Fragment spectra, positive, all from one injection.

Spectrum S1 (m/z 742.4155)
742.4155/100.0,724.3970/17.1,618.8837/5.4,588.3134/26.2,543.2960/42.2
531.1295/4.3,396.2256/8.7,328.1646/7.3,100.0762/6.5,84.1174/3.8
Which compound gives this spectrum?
Likely Carfilzomib, CC(C)CC(NC(=O)C(CCc1ccccc1)NC(=O)CN1CCOCC1)C(=O)NC(Cc1ccccc1)C(=O)NC(CC(C)C)C(=O)C1(C)CO1 or a close isomer (C40H57N5O7, [M+Na]+). Class: Polypeptides. Confidence 0.72. Eluted at 7.9 min.
Ranked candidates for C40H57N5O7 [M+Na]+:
  Carfilzomib, CC(C)CC(NC(=O)C(CCc1ccccc1)NC(=O)CN1CCOCC1)C(=O)NC(Cc1ccccc1)C(=O)NC(CC(C)C)C(=O)C1(C)CO1 (0.72)
  something else (0.28)
Peaks:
  742.4155: precursor
  328.1646: C18H25NaO4+•
  100.0762: C5H10NO+

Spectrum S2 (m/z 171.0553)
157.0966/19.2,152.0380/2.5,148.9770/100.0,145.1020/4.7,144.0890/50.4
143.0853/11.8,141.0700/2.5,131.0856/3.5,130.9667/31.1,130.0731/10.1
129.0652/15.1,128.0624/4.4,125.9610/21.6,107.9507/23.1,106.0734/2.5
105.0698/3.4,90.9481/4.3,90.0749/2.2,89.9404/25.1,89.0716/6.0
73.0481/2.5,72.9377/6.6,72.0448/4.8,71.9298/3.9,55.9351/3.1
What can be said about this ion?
Ion formula probably C10H7N2O+. Possibly formed in the source. Some main peaks are unassigned, so the spectrum may be mixed. Eluted at 7.9 min.

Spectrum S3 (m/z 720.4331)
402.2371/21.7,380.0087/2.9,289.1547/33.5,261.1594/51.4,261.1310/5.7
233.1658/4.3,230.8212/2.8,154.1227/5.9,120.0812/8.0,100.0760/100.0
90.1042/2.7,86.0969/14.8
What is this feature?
Likely Carfilzomib, CC(C)CC(NC(=O)C(CCc1ccccc1)NC(=O)CN1CCOCC1)C(=O)NC(Cc1ccccc1)C(=O)NC(CC(C)C)C(=O)C1(C)CO1 or a close isomer (C40H57N5O7, [M+H]+). Confidence 0.80. Eluted at 7.9 min.
Ranked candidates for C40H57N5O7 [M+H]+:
  Carfilzomib, CC(C)CC(NC(=O)C(CCc1ccccc1)NC(=O)CN1CCOCC1)C(=O)NC(Cc1ccccc1)C(=O)NC(CC(C)C)C(=O)C1(C)CO1 (0.80)
  something else (0.20)
Peaks:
  402.2371: C19H34N2O7+•
  289.1547: C16H21N2O3+
  261.1594: C15H21N2O2+
  233.1658: C14H21N2O+
  154.1227: C9H16NO+
  120.0812: C8H10N+
  100.0760: C5H10NO+
  86.0969: C5H12N+

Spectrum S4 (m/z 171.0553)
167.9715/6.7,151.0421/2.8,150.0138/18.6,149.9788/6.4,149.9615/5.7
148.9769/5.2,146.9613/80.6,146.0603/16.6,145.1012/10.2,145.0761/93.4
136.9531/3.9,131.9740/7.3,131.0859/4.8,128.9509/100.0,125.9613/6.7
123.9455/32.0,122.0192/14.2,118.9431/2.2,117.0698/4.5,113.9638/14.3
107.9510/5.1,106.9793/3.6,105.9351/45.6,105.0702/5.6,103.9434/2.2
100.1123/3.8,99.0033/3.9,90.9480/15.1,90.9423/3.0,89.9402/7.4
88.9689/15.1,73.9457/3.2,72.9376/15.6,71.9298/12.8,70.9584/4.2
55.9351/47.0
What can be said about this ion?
Fragments with one fitting formula: 105.0702 C8H9+. Eluted at 7.9 min.

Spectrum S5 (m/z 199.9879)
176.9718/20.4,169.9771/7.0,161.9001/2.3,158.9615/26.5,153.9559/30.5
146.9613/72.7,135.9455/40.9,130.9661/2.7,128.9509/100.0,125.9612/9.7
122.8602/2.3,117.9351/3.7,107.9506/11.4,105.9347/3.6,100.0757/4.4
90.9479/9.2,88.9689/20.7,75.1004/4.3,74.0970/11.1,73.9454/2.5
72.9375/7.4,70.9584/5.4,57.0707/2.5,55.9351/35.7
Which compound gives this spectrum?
Likely inorganic or metal-containing ion. Confidence 0.80. Eluted at 7.9 min.

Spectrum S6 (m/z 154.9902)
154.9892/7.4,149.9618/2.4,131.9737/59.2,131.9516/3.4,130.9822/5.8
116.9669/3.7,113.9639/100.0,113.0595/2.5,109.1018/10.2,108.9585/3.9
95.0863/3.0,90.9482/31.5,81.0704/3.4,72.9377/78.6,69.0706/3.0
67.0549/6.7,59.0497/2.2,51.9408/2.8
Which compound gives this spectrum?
Likely inorganic or metal-containing ion. Confidence 0.80. Eluted at 7.9 min.

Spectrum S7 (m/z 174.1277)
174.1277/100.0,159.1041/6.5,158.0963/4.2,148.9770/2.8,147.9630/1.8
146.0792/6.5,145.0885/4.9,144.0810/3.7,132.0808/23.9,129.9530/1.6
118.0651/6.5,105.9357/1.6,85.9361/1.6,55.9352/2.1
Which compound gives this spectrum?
Likely 2,2,4-Trimethyl-1,2-dihydroquinoline, CC1=CC(C)(C)Nc2ccccc21 (C12H15N, [M+H]+). Class: Quinolines and derivatives. Confidence 0.90. Eluted at 8.0 min.
Ranked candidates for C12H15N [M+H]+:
  2,2,4-Trimethyl-1,2-dihydroquinoline, CC1=CC(C)(C)Nc2ccccc21 (0.90)
  something else (0.10)
Peaks:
  174.1277: precursor
  159.1041: C11H13N+•
  158.0963: C11H12N+ (loss of CH4)
  145.0885: C10H11N+•
  144.0810: C10H10N+ (loss of C2H6)
  132.0808: C9H10N+ (loss of C3H6)
  118.0651: C8H8N+ (loss of C4H8)

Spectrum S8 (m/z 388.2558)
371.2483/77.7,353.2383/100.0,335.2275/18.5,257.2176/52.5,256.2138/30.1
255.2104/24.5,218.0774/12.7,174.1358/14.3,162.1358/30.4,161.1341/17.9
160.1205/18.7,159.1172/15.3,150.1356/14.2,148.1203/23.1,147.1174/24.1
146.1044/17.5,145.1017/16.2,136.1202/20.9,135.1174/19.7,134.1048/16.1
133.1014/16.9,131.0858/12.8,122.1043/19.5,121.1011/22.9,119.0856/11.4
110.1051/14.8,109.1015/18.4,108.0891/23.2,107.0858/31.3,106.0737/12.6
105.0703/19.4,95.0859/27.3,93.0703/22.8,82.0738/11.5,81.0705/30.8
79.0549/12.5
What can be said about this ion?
The ion is C24H35O4+. What was isolated is the M+1 isotope of that ion. Eluted at 8.0 min.

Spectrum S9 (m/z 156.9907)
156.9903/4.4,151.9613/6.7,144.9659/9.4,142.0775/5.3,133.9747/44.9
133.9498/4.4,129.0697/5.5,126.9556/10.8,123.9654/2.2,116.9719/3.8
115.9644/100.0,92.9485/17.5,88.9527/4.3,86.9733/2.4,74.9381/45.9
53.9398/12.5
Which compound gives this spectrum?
Likely inorganic or metal-containing ion. Confidence 0.80. Eluted at 8.0 min.

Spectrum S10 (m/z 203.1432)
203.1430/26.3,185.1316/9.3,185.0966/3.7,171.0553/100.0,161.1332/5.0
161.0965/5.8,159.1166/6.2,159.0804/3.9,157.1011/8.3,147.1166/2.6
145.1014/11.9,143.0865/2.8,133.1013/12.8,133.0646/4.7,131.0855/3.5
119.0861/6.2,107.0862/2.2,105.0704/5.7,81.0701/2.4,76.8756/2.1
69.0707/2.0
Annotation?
The ion is C14H19O+. Eluted at 8.0 min.

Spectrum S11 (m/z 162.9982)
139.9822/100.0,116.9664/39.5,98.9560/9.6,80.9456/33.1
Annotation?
Likely inorganic or metal-containing ion. Confidence 0.80. Eluted at 8.0 min.

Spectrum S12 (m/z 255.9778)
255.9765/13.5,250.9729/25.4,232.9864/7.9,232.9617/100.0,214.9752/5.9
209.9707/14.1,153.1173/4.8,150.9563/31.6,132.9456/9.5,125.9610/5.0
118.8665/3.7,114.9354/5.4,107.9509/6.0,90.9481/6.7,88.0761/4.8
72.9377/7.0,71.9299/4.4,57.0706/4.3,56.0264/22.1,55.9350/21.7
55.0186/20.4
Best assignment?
Likely inorganic or metal-containing ion. Confidence 0.80. Eluted at 8.0 min.

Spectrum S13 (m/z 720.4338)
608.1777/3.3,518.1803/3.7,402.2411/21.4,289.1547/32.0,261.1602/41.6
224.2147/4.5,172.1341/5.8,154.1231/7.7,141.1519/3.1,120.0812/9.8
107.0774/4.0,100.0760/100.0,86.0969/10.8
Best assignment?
Likely Carfilzomib, CC(C)CC(NC(=O)C(CCc1ccccc1)NC(=O)CN1CCOCC1)C(=O)NC(Cc1ccccc1)C(=O)NC(CC(C)C)C(=O)C1(C)CO1 or a close isomer (C40H57N5O7, [M+H]+). Class: Polypeptides. Confidence 0.80. Eluted at 8.0 min.
Ranked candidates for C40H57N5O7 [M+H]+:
  Carfilzomib, CC(C)CC(NC(=O)C(CCc1ccccc1)NC(=O)CN1CCOCC1)C(=O)NC(Cc1ccccc1)C(=O)NC(CC(C)C)C(=O)C1(C)CO1 (0.80)
  something else (0.20)
Peaks:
  289.1547: C16H21N2O3+
  261.1602: C15H21N2O2+
  172.1341: C9H18NO2+
  154.1231: C9H16NO+
  120.0812: C8H10N+
  100.0760: C5H10NO+
  86.0969: C5H12N+

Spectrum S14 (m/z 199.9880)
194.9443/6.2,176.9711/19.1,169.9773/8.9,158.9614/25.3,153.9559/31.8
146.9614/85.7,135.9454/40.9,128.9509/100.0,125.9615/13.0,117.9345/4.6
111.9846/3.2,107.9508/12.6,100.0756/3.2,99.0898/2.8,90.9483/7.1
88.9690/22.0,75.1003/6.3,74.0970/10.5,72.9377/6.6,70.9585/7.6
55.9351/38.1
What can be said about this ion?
Likely inorganic or metal-containing ion. Confidence 0.80. Eluted at 8.0 min.

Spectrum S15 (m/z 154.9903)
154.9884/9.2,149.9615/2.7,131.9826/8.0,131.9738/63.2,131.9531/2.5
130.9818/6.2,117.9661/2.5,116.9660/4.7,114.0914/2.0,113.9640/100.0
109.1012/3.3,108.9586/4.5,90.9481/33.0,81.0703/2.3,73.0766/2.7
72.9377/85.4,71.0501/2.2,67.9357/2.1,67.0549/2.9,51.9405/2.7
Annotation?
Likely inorganic or metal-containing ion. Confidence 0.80. Eluted at 8.0 min.

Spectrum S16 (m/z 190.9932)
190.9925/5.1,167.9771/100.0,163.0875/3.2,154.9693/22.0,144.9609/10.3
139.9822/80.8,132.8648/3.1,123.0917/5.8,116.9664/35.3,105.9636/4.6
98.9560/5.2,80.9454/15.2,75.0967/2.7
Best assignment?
Likely inorganic or metal-containing ion. Confidence 0.80. Eluted at 8.1 min.

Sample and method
Instrument: Q Exactive HF
Preparation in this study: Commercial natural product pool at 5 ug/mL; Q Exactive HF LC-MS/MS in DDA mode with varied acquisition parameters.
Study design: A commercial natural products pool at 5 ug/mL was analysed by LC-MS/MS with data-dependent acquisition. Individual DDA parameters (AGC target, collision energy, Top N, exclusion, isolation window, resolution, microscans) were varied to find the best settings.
Sample: dose: 5 ug/mL; material: commercial natural products pool; method: DDA, isotope exclusion off
Title: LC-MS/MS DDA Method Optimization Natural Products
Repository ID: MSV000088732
